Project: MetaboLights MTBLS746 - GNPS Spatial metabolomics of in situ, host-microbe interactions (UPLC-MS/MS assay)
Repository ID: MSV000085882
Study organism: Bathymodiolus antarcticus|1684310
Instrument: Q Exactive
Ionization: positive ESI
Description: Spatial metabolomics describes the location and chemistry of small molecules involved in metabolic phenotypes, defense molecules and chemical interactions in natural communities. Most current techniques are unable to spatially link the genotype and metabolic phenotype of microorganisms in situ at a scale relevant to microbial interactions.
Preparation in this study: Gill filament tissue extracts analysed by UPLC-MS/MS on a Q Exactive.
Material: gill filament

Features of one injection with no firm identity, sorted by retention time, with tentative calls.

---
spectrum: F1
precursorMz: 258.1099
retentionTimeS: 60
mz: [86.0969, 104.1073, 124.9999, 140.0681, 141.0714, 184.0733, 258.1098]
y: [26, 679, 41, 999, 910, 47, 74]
ann: [null, "C5H14NO+ (loss of C3H7O5P)", "C2H6O4P+ (loss of C6H15NO2)", null, null, "C5H15NO4P+ (loss of C3H6O2)", "precursor"]
Call: The ion is C8H21NO6P+. Class: Glycerophospholipids.

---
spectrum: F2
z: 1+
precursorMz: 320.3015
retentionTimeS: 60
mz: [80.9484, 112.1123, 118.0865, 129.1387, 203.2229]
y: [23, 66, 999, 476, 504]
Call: Fragments with one fitting formula: 129.1387 C7H17N2+, 118.0865 C5H12NO2+, 112.1123 C7H14N+. No confident formula. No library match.

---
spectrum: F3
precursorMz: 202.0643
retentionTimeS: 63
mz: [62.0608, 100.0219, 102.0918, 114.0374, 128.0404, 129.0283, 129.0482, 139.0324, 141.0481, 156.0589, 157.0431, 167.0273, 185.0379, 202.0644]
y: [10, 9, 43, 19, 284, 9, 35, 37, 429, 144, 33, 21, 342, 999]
ann: [null, null, "C5H12NO+ (loss of C2N2OS)", "C5H8NS+ (loss of C2H4N2O2)", null, null, "C5H9N2S+ (loss of C2H3NO2)", "C6H7N2S+ (loss of CH5NO2)", "C6H9N2S+ (loss of CH3NO2)", "C6H10N3S+ (loss of CH2O2)", "C6H9N2OS+ (loss of CH3NO)", "C7H7N2OS+ (loss of H2O + NH3)", "C7H9N2O2S+ (loss of NH3)", "precursor"]
Call: [M+H]+ of C7H11N3O2S; a weak lead is Ovothiol A, Cn1cnc(S)c1CC(N)C(=O)O or something close to it.
Structure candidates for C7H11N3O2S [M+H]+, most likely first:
- Ovothiol A, Cn1cnc(S)c1CC(N)C(=O)O: 0.33
- Cn1cnc(CC(N)C(=O)O)c1S: 0.09
- Cn1c(CC(N)C(=O)O)c[nH]c1=S: 0.05
- something else: 0.53

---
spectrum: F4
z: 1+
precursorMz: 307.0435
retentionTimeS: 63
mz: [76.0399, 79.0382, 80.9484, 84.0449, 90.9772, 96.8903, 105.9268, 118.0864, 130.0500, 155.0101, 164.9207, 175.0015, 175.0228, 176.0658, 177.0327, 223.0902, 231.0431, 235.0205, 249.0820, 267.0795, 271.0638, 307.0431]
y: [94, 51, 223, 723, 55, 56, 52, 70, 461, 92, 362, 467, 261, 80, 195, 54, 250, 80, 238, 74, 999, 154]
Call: Precursor loses C5H8O4 to 175.0015. Fragments with one fitting formula: 130.0500 C5H8NO3+, 84.0449 C4H6NO+, 76.0399 C2H6NO2+. No confident formula. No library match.

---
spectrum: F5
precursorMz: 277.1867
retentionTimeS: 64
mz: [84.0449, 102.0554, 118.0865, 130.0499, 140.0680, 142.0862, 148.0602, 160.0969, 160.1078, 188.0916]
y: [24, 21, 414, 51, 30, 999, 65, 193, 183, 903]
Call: Fragments with one fitting formula: 160.0969 C7H14NO3+, 142.0862 C7H12NO2+, 130.0499 C5H8NO3+, 118.0865 C5H12NO2+. No confident formula. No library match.

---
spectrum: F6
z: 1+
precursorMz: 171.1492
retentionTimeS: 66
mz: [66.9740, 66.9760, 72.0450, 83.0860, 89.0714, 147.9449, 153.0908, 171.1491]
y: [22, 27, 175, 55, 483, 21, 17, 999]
ann: [null, null, "C3H6NO+ (loss of C6H13N)", "C6H11+ (loss of C3H8N2O)", "C3H9N2O+ (loss of C6H10)", null, null, "precursor"]
Call: C9H19N2O+; most likely C9H18N2O as [M+H]+. No structure assigned.
Structure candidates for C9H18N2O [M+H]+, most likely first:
- 3-Cyclohexyl-1,1-dimethylurea, CN(C)C(=O)NC1CCCCC1: 0.14
- something else: 0.86

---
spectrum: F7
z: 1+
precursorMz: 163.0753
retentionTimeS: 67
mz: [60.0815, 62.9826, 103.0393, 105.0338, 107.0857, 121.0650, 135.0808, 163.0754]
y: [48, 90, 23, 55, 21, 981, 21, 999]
ann: [null, null, null, "C7H5O+ (loss of C3H6O)", null, "C8H9O+ (loss of C2H2O)", null, "precursor"]
Call: C10H11O2+; most likely C10H10O2 as [M+H]+. No structure assigned.

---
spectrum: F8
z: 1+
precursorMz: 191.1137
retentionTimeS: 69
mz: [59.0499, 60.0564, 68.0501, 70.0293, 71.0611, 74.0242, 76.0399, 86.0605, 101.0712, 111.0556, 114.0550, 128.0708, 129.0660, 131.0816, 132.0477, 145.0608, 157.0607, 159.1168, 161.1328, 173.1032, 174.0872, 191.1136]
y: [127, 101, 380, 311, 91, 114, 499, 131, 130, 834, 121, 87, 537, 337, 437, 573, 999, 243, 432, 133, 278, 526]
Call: Precursor loses NH3 to 174.0872, H2O to 173.1032. Fragments with one fitting formula: 145.0608 C5H9N2O3+, 131.0816 C5H11N2O2+, 129.0660 C5H9N2O2+, 114.0550 C5H8NO2+, 101.0712 C4H9N2O+, 86.0605 C4H8NO+, 76.0399 C2H6NO2+, 74.0242 C2H4NO2+, 70.0293 C3H4NO+. No confident formula. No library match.

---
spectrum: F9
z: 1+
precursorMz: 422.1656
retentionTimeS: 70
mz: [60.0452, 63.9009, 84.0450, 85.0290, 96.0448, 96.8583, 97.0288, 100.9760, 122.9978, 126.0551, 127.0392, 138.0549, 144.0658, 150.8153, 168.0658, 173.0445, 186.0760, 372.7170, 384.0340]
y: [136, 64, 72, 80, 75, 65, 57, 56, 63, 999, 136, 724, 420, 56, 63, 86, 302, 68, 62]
ann: ["C2H6NO+", null, "C4H6NO+", "C4H5O2+", "C5H6NO+", null, "C5H5O2+", null, null, "C6H8NO2+", "C6H7O3+", "C7H8NO2+", "C6H10NO3+", null, "C8H10NO3+", "C7H9O5+", "C8H12NO4+", null, null]
Call: Best ion formula, uncertain: C17H28NO11+. Class: Organooxygen compounds.

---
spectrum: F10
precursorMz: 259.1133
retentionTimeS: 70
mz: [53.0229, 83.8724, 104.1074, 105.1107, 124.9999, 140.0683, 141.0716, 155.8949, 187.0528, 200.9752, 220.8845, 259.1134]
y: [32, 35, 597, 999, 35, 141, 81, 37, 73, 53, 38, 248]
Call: Best ion formula, uncertain: C8H21NO6P+. The selected precursor is its M+1 isotope peak.

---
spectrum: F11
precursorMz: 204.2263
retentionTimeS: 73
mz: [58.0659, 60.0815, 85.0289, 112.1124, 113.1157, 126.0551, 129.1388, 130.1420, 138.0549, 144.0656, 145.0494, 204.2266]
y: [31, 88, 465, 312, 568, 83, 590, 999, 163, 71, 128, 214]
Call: The ion is C10H27N4+. The selected precursor is its M+1 isotope peak.

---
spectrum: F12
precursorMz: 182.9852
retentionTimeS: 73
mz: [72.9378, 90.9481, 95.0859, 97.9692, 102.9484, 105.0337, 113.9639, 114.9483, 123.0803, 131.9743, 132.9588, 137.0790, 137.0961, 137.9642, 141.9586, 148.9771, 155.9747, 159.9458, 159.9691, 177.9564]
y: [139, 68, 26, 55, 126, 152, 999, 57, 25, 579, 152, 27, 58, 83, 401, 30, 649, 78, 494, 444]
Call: Reads as inorganic or metal-containing ion.

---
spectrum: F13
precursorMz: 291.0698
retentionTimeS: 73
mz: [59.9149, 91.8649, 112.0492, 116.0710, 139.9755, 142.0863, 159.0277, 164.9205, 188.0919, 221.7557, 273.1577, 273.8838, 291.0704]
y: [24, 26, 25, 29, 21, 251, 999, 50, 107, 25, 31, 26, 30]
ann: [null, null, null, null, null, "C7H12NO2+ (loss of C3N3NaO3)", "C5H4N4NaO+ (loss of C5H8O4)", null, null, null, null, null, "precursor"]
Call: Likely Inosine, O=c1nc[nH]c2c1ncn2C1OC(CO)C(O)C1O (C10H12N4O5, [M+Na]+). This ion alone may not settle the call.

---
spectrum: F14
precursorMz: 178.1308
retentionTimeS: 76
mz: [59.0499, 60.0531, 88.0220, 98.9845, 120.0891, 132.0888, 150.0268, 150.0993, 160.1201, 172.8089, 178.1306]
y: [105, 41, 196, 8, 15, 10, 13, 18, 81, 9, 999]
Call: The ion is C12H17O+. The selected precursor is its M+1 isotope peak.

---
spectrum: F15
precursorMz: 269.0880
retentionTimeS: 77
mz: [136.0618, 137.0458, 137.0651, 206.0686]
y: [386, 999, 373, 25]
ann: ["C4H10NO4+ (loss of C6H3N3O)", "C5H5N4O+ (piece *n1cnc2c(=O)nc[nH]c21)", null, null]
Call: Likely Inosine, O=c1nc[nH]c2c1ncn2C1OC(CO)C(O)C1O (C10H12N4O5, [M+H]+).
Structure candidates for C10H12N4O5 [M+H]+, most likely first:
- Inosine, O=c1nc[nH]c2c1ncn2C1OC(CO)C(O)C1O: 0.78
- Allopurinol riboside, OCC1OC(n2ncc3c(O)ncnc32)C(O)C1O: 0.12
- something else: 0.10

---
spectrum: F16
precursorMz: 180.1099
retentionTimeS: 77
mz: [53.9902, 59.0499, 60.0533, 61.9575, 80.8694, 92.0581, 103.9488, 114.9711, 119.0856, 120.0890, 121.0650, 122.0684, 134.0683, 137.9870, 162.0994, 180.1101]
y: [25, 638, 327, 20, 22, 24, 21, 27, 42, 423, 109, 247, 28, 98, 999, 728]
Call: The ion is C11H15O2+. The selected precursor is its M+1 isotope peak.

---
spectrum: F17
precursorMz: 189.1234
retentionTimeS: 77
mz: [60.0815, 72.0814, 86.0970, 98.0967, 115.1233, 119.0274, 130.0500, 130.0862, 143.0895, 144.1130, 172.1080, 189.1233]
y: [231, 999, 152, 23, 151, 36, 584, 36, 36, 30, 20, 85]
ann: ["C3H10N+ (loss of C5H7NO3)", "C4H10N+ (loss of C4H7NO3)", "C5H12N+ (loss of C3H5NO3)", null, "C6H15N2+ (loss of C2H2O3)", null, "C5H8NO3+ (loss of C3H9N)", null, null, null, null, "precursor"]
Call: C8H17N2O3+; most likely C8H16N2O3 as [M+H]+. No structure assigned.
Structure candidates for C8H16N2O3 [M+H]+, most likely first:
- Val-L-Ala, CC(NC(=O)C(N)C(C)C)C(=O)O: 0.09
- Ala-Val, CC(N)C(=O)NC(C(=O)O)C(C)C: 0.04
- something else: 0.87

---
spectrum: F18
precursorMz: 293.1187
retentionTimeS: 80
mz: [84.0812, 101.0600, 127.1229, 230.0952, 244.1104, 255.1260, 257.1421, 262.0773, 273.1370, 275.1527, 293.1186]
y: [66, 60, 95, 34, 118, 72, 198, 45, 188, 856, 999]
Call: Precursor loses HCl to 257.1421. Fragments with one fitting formula: 101.0600 C5H9O2+, 84.0812 C5H10N+. No confident formula. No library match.

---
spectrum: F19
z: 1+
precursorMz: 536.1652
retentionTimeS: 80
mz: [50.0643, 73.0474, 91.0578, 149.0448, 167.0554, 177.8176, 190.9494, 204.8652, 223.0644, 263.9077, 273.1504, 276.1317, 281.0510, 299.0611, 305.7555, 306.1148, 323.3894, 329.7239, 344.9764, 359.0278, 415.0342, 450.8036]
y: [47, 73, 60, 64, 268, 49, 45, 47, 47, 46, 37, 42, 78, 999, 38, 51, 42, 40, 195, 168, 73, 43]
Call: Reads as siloxane background ion.

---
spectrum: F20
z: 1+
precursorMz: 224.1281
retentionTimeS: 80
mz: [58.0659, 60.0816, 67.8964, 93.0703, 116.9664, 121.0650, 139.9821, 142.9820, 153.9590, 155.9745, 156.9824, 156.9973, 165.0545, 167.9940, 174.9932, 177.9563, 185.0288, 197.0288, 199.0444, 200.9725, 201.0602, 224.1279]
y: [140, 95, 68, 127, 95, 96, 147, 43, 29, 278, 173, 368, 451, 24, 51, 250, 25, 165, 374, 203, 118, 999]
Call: Best ion formula, uncertain: C12H18NO3+. This ion alone may not settle the call. Some main peaks are unassigned, so the spectrum may be mixed.

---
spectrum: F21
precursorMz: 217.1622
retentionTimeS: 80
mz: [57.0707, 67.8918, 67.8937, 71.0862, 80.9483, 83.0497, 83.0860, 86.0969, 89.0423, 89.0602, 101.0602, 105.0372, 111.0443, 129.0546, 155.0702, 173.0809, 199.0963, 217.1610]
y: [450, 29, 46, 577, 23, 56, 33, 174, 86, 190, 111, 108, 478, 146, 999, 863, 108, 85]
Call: Fragments with one fitting formula: 71.0862 C5H11+. No confident formula. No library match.

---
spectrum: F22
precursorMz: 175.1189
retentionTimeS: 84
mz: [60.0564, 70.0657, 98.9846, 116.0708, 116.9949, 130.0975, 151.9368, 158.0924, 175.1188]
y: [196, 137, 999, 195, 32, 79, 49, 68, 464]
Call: The ion is C6H15N4O2+. Some main peaks are unassigned, so the spectrum may be mixed.
